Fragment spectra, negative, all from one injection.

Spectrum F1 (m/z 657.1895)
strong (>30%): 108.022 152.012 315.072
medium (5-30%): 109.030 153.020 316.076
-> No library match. Formula candidates: C36H34O10P- 0.28; C25H37O20- 0.22. Fragments with one fitting formula: 109.030 C6H5O2-. CE 27.5.

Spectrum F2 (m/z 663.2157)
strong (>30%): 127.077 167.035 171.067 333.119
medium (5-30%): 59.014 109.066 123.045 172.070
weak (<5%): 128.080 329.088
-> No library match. Formula: undetermined. Fragments with one fitting formula: 127.077 C7H11O2-, 123.045 C7H7O2-, 109.066 C7H9O-, 59.014 C2H3O2-. CE 27.5.

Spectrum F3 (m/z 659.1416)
strong (>30%): 151.004 301.035 [C15H9O7-] 357.098 [C19H17O7-]
medium (5-30%): 65.003 [C4HO-] 107.014 121.030 [C7H5O2-] 178.999 256.038 [C14H8O5-•] 302.039
weak (<5%): 358.101
-> Tentative composition C34H27O14-. CE 27.5.

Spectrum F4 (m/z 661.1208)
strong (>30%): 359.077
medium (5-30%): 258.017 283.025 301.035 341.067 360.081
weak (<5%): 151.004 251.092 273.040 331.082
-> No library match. Formula candidates: C33H25O15- 0.46. CE 27.5.

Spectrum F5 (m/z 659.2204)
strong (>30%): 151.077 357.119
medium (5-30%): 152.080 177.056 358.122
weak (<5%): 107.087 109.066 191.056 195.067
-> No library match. Formula candidates: C29H39O17- 0.52. The first would be C29H40O17 as [M-H]-. Assuming C29H39O17-: assigned ions: 357.119 C16H21O9-, 191.056 C7H11O6-, 177.056 C10H9O3-, 151.077 C9H11O2-, 109.066 C7H9O-, 107.087 C8H11-. CE 27.5.

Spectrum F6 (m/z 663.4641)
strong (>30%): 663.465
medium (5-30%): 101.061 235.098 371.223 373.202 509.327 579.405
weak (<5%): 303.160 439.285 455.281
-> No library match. Formula candidates: C42H63O6- 0.20. Fragments with one fitting formula: 101.061 C5H9O2-. CE 27.5.

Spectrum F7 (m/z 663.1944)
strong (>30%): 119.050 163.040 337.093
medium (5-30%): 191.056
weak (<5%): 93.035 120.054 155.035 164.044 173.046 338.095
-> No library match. Formula candidates: C32H31N4O12- 0.09. CE 27.5.

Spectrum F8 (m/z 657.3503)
strong (>30%): 209.118 [C12H17O3-] 211.134 [C12H19O3-]
medium (5-30%): 183.139 [C11H19O2-] 210.122 212.137 227.129 [C12H19O4-] 253.093 [C9H17O8-]
weak (<5%): 59.014 83.050 [C5H7O-] 447.224
-> C33H53O13-; most likely C33H54O13 as [M-H]-. No structure assigned. CE 27.5.

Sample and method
Source given for the study: Hypericum longistylum
MS platform: Q Exactive
Dataset: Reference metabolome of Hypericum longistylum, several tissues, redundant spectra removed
